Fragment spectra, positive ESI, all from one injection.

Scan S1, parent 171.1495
72.0441=100 <C3H6NO+>
111.0437=91
65.0383=58 <C5H5+>
55.0540=48 <C4H7+>
88.9522=24
68.9968=22
53.9389=17
83.0852=17 <C6H11+>
89.0705=16 <C3H9N2O+>
83.0488=14 <C5H7O+>
139.0390=12
70.9415=12
97.0073=9
81.0331=8 <C5H5O+>
82.9327=6
121.0398=6
78.9968=5
56.9647=4
55.0177=4 <C3H3O+>
72.9367=4
118.9543=4
53.0385=4
73.0280=4
106.9621=4
57.0699=4
57.9346=3
121.0293=3
Interpretation: C9H19N2O+; most likely C9H18N2O as [M+H]+. No structure assigned. Confidence 0.74. RT = 1.7 min

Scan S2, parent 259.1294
84.0440=100 <C4H6NO+>
74.0233=90 <C2H4NO2+>
130.0495=25 <C5H8NO3+>
150.0909=22 <C9H12NO+>
225.8862=13
84.9594=6
207.8742=5
56.0493=5 <C3H6N+>
55.9342=5
213.8861=5
247.2115=5
138.0882=5
74.0589=5 <C3H8NO+>
184.9574=4
79.9949=4
Interpretation: C11H19N2O5+; most likely C11H18N2O5 as [M+H]+. No structure assigned. Class: Carboxylic acids and derivatives. Confidence 0.89. RT = 1.8 min.
Ranked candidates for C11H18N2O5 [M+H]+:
- C=C(C)CC(NC(=O)CCC(N)C(=O)O)C(=O)O (in silico) (0.12)
- something else (0.88)

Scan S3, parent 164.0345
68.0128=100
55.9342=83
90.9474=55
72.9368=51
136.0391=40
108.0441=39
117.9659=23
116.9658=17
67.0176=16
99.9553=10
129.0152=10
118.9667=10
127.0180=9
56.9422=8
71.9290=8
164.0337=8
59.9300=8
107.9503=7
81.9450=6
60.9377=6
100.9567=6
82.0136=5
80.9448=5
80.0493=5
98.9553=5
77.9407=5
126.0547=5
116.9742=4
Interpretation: Composition C8H6NO3+; not identified further. Some main peaks are unassigned, so the spectrum may be mixed. RT = 1.8 min

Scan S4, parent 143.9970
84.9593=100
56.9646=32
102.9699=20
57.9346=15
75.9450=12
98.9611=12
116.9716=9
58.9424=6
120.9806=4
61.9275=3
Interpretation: Likely inorganic or metal-containing ion. Confidence 0.80. RT = 1.8 min

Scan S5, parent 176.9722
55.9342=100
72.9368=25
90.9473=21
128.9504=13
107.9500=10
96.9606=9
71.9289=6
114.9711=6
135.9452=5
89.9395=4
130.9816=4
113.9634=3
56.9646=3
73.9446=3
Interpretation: Likely inorganic or metal-containing ion. Confidence 0.80. RT = 1.9 min

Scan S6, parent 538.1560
311.0916=100 <C18H15O5+>
293.0809=78 <C18H13O4+>
137.0595=62 <C8H9O2+>
310.1077=58 <C18H16NO4+>
251.0705=29 <C16H11O3+>
328.1176=29 <C18H18NO5+>
299.0913=27 <C17H15O5+>
283.0973=26
265.0850=25 <C17H13O3+>
278.0818=21
175.0391=17 <C10H7O3+>
300.1252=10
164.0708=10 <C9H10NO2+>
367.0652=9 <C16H15O10+>
279.0643=7 <C17H11O4+>
279.8667=6
192.0649=6 <C10H10NO3+>
411.0931=5
169.9753=5
104.9140=5
211.8298=5
78.0045=4
Interpretation: Tentative composition C24H28NO13+. Confidence 0.53. RT = 1.9 min

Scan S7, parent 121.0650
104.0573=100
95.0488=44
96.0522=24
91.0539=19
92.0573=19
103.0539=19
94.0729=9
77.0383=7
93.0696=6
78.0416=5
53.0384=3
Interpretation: Composition C8H9O+; not identified further. Some main peaks are unassigned, so the spectrum may be mixed. RT = 1.9 min

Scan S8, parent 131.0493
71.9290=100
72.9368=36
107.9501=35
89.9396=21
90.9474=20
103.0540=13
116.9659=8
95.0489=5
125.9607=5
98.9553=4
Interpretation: Composition C9H7O+; not identified further. Some main peaks are unassigned, so the spectrum may be mixed. RT = 2.0 min

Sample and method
Organism or sample type: Piper fimbriulatum
Preparation in this study: Plant extracts analysed by untargeted LC-MS/MS on an Orbitrap ID-X; injection volume 1 uL for samples, 10 uL for blanks.
Sample metadata: method: Orbitrap ID-X, LC-MS/MS
Project: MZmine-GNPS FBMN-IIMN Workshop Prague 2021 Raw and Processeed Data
